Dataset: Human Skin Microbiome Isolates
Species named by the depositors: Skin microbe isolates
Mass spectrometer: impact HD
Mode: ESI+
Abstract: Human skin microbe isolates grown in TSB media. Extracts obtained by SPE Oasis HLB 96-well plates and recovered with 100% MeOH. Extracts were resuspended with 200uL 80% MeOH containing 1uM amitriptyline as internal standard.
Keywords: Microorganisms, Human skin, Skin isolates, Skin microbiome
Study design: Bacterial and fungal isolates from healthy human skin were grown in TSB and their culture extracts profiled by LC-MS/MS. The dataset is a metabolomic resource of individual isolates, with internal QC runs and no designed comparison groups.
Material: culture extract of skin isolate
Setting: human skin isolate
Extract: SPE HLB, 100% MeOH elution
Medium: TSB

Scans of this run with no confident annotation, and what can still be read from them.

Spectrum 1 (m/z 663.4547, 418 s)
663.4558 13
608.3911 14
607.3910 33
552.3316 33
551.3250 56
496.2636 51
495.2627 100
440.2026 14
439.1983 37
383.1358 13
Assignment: The ion is C42H64O4P+. This scan alone may not settle the call.

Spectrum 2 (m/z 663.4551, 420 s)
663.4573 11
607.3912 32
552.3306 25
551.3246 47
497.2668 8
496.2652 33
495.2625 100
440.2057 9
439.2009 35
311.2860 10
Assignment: The ion is C42H64O4P+. This scan alone may not settle the call.

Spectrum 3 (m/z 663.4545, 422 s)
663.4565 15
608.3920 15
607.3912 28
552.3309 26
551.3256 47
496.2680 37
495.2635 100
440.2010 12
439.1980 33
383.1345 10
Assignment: The ion is C42H64O4P+. This scan alone may not settle the call.

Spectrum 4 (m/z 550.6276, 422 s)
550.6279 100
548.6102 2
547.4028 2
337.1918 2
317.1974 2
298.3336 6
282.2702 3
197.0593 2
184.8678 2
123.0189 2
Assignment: Reads as inorganic or metal-containing ion. This scan alone may not settle the call.

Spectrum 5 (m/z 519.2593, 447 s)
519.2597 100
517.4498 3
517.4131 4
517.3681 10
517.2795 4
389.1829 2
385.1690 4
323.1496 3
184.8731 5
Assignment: Tentative composition C27H34F3N4O3+. This scan alone may not settle the call.

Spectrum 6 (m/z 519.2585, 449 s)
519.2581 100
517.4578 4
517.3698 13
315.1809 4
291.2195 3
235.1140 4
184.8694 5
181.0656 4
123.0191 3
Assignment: Tentative composition C27H34F3N4O3+. This scan alone may not settle the call.

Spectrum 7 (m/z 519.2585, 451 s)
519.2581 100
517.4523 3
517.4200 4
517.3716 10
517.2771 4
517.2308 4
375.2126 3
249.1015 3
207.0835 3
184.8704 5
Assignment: Tentative composition C27H34F3N4O3+. This scan alone may not settle the call.

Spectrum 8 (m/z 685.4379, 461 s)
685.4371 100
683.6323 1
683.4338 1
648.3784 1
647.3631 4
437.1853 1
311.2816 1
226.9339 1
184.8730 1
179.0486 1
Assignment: The ion is C42H63NaO4P+. Another ion of the same compound would help confirm this.

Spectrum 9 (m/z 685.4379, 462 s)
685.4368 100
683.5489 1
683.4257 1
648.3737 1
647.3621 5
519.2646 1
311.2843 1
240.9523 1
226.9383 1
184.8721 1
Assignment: Tentative composition C42H63NaO4P+. Another ion of the same compound would help confirm this.

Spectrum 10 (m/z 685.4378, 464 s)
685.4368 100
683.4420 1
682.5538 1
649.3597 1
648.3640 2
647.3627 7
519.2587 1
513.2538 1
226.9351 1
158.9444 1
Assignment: Tentative composition C42H63NaO4P+. Another ion of the same compound would help confirm this.

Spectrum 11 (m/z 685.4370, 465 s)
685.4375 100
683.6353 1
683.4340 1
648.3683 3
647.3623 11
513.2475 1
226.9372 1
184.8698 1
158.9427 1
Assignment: Tentative composition C42H63NaO4P+. Another ion of the same compound would help confirm this.

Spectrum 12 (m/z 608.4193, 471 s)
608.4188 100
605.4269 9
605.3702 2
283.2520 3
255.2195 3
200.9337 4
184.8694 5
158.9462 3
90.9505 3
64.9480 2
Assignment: Tentative composition C31H64NO6P2+. This scan alone may not settle the call.

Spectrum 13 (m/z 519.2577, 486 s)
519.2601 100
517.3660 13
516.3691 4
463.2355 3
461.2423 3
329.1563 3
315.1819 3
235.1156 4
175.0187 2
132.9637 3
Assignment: Tentative composition C27H34F3N4O3+. This scan alone may not settle the call.

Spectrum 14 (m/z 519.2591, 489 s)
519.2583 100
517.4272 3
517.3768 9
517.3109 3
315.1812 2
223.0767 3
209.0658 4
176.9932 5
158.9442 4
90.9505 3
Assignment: Tentative composition C27H34F3N4O3+. This scan alone may not settle the call.

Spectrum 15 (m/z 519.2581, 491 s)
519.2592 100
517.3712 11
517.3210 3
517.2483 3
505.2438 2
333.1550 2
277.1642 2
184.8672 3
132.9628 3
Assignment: Tentative composition C27H34F3N4O3+. This scan alone may not settle the call.

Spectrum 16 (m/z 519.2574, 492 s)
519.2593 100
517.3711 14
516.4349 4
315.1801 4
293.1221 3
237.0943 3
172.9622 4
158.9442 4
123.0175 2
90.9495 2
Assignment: Tentative composition C27H34F3N4O3+. This scan alone may not settle the call.

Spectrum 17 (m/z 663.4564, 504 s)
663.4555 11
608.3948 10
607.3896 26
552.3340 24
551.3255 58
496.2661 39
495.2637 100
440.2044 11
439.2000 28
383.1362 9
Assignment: The ion is C42H64O4P+.

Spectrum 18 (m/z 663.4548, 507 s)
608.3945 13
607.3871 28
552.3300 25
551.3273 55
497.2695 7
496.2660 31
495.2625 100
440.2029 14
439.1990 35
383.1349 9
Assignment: The ion is C42H64O4P+. This scan alone may not settle the call.

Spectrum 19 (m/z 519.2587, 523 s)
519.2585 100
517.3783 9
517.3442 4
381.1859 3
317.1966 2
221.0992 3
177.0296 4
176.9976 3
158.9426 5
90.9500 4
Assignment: Tentative composition C27H34F3N4O3+. This scan alone may not settle the call.

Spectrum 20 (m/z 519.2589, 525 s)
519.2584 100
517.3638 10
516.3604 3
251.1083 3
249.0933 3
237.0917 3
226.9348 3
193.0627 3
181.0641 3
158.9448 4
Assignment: The ion is C27H34F3N4O3+. This scan alone may not settle the call.

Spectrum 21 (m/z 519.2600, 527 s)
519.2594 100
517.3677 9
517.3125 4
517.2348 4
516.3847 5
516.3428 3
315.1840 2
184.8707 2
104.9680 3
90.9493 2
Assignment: The ion is C27H34F3N4O3+. This scan alone may not settle the call.

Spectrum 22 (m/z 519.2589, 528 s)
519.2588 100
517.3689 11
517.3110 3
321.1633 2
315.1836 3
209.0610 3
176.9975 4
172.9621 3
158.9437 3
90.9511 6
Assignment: Tentative composition C27H34F3N4O3+. This scan alone may not settle the call.

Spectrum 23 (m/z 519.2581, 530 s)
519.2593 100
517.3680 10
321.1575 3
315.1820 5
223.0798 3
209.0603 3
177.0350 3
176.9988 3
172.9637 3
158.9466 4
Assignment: The ion is C27H34F3N4O3+. Likely class: Indoles and derivatives. This scan alone may not settle the call.
Peaks: 321.1575: C18H20F3N2+ | 519.2593: C27H34F3N4O3+ (precursor)

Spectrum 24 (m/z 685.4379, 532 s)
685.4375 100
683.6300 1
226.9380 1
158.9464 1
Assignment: The ion is C42H63NaO4P+. Another ion of the same compound would help confirm this.

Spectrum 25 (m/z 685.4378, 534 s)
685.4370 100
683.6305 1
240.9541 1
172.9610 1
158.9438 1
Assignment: The ion is C42H63NaO4P+. Another ion of the same compound would help confirm this.

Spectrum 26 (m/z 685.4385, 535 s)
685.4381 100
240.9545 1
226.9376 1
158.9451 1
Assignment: Tentative composition C42H63NaO4P+. Another ion of the same compound would help confirm this.

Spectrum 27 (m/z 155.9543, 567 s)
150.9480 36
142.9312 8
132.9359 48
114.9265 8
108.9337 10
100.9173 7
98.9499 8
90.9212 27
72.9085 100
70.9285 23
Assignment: Reads as inorganic or metal-containing ion.

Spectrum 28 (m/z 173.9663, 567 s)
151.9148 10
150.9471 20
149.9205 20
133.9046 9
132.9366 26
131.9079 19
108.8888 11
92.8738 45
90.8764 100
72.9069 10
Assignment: Reads as inorganic or metal-containing ion.

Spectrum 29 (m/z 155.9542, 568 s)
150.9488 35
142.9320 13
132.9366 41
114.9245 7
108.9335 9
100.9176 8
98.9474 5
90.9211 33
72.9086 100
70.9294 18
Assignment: Reads as inorganic or metal-containing ion.

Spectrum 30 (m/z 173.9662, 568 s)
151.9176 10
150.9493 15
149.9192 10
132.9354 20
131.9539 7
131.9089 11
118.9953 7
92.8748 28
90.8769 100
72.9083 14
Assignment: Reads as inorganic or metal-containing ion.

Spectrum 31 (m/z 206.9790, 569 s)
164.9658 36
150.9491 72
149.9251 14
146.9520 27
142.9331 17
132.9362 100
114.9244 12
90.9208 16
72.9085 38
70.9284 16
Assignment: Reads as inorganic or metal-containing ion.

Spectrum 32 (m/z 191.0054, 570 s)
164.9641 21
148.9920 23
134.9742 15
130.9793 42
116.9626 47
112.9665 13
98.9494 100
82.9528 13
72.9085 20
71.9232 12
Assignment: Reads as inorganic or metal-containing ion.

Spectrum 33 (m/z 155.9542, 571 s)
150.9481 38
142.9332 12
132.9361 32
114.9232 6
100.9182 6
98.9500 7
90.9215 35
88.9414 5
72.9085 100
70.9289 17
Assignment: Reads as inorganic or metal-containing ion.

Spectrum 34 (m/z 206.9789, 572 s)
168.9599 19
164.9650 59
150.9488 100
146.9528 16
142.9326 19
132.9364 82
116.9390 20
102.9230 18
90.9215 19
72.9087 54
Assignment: Reads as inorganic or metal-containing ion.
